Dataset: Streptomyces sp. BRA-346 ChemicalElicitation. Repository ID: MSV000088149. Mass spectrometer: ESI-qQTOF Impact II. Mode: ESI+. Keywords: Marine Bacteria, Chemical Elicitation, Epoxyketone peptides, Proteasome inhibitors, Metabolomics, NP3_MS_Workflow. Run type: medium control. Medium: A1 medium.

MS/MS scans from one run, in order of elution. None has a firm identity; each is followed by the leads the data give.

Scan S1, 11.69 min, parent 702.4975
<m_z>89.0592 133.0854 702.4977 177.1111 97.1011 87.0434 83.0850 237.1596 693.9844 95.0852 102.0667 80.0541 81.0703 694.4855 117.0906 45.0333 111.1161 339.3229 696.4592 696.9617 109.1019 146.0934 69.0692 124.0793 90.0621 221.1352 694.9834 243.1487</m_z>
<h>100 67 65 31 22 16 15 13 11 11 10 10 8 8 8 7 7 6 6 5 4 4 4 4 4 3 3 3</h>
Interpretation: Fragments: 177.1111 C8H17O4+, 133.0854 C6H13O3+, 97.1011 C7H13+, 89.0592 C4H9O2+, 87.0434 C4H7O2+, 83.0850 C6H11+. Ion C34H72NO13+, likely [M+NH4]+ of C34H68O13; structure open.
Candidates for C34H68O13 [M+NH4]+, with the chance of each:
- CCCCCCCCCCOCCOCCOCCOCCOCCOCCOCCOCCOCCOCCOCCC(=O)OC 9%
- CCCCCCCCCCOCCOCCOCCOCCOCCOCCOCCOCCOCCOCCOCCOC(C)=O 7%
- CCCCCCCCCCCC(=O)OCCOCCOCCOCCOCCOCCOCCOCCOCCOCCOCCO 6%
- other 78%

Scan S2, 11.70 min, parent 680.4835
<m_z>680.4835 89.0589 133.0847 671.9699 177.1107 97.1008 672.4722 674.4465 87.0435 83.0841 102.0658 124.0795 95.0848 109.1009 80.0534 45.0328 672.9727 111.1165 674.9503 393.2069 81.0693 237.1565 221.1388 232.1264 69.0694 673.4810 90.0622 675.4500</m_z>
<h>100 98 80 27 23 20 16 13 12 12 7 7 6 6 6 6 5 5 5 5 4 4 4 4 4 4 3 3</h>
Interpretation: Ranked ion formulas (unconfirmed): C35H71NO9P+ (score 0.41, explains 70%). Fragments with one fitting formula: 97.1008 C7H13+, 89.0589 C4H9O2+, 87.0435 C4H7O2+. Possible markers: 89.0589 (polyethylene glycol unit).

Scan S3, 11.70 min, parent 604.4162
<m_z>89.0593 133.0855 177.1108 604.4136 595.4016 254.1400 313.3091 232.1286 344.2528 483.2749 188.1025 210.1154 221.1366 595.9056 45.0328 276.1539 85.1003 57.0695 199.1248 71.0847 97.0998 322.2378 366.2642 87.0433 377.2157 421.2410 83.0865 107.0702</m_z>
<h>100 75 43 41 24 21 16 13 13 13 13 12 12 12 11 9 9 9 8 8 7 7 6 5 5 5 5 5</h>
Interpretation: Fragments with one fitting formula: 89.0593 C4H9O2+, 85.1003 C6H13+, 45.0328 C2H5O+. Possible markers: 89.0593 (polyethylene glycol unit).

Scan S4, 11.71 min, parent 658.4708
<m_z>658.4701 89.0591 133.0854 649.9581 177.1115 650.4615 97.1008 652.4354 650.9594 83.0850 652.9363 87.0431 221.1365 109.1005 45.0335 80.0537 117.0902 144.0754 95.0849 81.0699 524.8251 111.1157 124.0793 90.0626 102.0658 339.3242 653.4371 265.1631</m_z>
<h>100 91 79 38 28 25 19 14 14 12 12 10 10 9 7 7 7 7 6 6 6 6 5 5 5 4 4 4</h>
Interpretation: Best ion formula, uncertain: C32H68NO12+. This spectrum alone may not be enough to confirm it.

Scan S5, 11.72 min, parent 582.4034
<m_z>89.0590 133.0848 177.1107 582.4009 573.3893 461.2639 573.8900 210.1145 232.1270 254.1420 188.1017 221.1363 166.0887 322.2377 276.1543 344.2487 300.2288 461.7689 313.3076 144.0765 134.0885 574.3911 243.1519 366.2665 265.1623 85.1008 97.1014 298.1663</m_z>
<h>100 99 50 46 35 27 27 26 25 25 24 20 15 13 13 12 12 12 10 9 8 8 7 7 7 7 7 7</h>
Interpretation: Fragments with one fitting formula: 97.1014 C7H13+, 89.0590 C4H9O2+, 85.1008 C6H13+. Possible markers: 89.0590 (polyethylene glycol unit).

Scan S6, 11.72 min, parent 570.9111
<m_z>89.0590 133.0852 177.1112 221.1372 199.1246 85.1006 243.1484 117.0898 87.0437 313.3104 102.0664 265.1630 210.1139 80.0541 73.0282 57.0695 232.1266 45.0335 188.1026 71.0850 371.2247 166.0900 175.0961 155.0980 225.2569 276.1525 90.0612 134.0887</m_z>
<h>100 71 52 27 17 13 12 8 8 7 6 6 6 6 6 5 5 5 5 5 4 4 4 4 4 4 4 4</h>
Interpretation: Fragments with one fitting formula: 89.0590 C4H9O2+, 87.0437 C4H7O2+, 85.1006 C6H13+. Possible markers: 89.0590 (polyethylene glycol unit).

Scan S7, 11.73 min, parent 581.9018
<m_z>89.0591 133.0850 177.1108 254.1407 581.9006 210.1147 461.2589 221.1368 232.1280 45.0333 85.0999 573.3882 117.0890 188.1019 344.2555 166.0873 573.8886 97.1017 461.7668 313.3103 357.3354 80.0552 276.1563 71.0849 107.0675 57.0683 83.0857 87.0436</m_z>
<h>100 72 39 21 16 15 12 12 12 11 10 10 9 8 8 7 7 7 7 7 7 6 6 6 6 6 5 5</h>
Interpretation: Fragments with one fitting formula: 89.0591 C4H9O2+, 85.0999 C6H13+, 45.0333 C2H5O+. Possible markers: 89.0591 (polyethylene glycol unit).

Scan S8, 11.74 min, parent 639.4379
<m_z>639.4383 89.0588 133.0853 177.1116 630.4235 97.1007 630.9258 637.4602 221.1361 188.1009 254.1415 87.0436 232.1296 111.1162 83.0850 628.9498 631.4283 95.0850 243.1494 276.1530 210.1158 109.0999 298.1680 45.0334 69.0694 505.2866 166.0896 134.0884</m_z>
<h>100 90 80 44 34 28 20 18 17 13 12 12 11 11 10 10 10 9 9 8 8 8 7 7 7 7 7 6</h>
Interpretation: Fragments with one fitting formula: 97.1007 C7H13+, 89.0588 C4H9O2+, 87.0436 C4H7O2+. Possible markers: 89.0588 (polyethylene glycol unit).

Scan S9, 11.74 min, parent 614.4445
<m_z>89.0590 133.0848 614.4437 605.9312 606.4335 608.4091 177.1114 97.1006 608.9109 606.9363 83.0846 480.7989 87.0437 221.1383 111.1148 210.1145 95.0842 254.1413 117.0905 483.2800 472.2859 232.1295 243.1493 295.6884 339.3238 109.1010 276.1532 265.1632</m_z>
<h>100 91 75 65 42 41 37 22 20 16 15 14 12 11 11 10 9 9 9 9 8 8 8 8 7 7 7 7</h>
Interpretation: Best ion formula, uncertain: C30H64NO11+.

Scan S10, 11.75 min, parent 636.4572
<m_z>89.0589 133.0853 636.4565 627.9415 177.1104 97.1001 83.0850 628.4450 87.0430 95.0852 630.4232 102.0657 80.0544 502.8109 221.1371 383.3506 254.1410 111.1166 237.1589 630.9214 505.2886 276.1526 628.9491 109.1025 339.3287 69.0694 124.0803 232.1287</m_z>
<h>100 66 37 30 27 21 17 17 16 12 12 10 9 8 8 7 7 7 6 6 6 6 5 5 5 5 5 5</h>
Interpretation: Fragments with one fitting formula: 97.1001 C7H13+, 89.0589 C4H9O2+, 83.0850 C6H11+. Possible markers: 89.0589 (polyethylene glycol unit).

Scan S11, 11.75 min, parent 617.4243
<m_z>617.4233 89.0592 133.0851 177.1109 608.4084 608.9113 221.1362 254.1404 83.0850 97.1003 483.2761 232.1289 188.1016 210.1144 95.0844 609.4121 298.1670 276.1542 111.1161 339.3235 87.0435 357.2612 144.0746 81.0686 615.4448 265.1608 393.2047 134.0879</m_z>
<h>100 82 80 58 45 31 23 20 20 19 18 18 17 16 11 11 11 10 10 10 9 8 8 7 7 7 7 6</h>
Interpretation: Fragments with one fitting formula: 97.1003 C7H13+, 89.0592 C4H9O2+, 83.0850 C6H11+. Possible markers: 89.0592 (polyethylene glycol unit).

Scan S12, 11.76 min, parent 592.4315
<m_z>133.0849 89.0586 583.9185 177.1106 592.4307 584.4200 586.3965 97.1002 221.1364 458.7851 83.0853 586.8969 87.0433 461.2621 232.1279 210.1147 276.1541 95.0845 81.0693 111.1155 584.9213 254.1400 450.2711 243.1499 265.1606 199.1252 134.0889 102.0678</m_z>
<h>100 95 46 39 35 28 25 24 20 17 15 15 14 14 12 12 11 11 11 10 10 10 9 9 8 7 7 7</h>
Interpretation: Fragments with one fitting formula: 97.1002 C7H13+, 89.0586 C4H9O2+, 83.0853 C6H11+. Possible markers: 89.0586 (polyethylene glycol unit).

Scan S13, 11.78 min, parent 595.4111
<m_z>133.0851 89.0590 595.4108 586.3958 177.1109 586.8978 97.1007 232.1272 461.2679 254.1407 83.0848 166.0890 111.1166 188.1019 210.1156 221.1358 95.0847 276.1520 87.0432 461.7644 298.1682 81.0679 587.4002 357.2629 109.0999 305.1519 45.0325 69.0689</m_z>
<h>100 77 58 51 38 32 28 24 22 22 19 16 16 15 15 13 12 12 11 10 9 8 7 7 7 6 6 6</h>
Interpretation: Fragments with one fitting formula: 97.1007 C7H13+, 89.0590 C4H9O2+, 83.0848 C6H11+. Possible markers: 89.0590 (polyethylene glycol unit).

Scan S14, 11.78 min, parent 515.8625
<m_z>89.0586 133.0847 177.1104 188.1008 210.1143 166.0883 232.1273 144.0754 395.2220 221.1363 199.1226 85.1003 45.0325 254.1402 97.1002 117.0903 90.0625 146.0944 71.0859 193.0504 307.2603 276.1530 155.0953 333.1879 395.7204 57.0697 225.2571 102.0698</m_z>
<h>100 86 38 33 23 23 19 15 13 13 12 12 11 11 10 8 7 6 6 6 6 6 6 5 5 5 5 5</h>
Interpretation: Fragments with one fitting formula: 89.0586 C4H9O2+, 85.1003 C6H13+, 45.0325 C2H5O+. Possible markers: 89.0586 (polyethylene glycol unit).

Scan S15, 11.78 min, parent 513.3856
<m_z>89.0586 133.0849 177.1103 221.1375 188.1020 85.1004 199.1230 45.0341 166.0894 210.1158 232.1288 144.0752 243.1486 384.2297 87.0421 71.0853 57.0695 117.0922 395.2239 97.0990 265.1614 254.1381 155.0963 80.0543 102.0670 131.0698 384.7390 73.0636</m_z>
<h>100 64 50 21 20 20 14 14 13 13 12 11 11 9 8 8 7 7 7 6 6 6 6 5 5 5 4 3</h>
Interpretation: Fragments with one fitting formula: 89.0586 C4H9O2+, 85.1004 C6H13+, 45.0341 C2H5O+. Possible markers: 89.0586 (polyethylene glycol unit).

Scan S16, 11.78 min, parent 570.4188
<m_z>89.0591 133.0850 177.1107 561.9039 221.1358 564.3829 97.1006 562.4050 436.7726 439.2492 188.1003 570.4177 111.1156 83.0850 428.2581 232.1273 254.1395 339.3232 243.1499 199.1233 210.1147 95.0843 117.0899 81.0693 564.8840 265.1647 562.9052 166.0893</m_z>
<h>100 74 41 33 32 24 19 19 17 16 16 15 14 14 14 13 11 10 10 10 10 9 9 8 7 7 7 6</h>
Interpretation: Main product ions: 221.1358 C10H21O5+, 177.1107 C8H17O4+, 133.0850 C6H13O3+, 89.0591 C4H9O2+. Best ion formula, uncertain: C28H60NO10+.

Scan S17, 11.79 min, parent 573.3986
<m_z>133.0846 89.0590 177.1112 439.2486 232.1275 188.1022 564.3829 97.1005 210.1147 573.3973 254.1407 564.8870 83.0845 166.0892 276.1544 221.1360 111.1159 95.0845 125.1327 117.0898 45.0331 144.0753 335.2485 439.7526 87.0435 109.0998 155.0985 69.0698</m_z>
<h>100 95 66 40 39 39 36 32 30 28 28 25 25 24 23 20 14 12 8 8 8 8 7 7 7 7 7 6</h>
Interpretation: Fragments with one fitting formula: 97.1005 C7H13+, 89.0590 C4H9O2+, 83.0845 C6H11+. Possible markers: 89.0590 (polyethylene glycol unit).

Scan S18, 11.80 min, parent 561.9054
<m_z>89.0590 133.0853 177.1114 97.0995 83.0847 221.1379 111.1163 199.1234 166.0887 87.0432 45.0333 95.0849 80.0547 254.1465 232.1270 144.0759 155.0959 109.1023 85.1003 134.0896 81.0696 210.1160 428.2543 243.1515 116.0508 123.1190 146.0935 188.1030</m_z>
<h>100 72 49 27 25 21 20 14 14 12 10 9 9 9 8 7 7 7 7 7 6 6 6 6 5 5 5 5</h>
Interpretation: Fragments with one fitting formula: 97.0995 C7H13+, 89.0590 C4H9O2+, 83.0847 C6H11+. Possible markers: 89.0590 (polyethylene glycol unit).

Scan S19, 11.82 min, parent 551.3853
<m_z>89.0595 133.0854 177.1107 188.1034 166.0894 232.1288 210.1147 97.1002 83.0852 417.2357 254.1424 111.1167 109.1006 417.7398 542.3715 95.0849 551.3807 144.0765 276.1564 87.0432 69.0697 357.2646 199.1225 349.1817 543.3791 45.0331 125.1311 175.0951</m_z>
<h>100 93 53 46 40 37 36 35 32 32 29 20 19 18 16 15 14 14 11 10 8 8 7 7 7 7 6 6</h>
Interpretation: Fragments with one fitting formula: 97.1002 C7H13+, 89.0595 C4H9O2+, 83.0852 C6H11+. Possible markers: 89.0595 (polyethylene glycol unit).
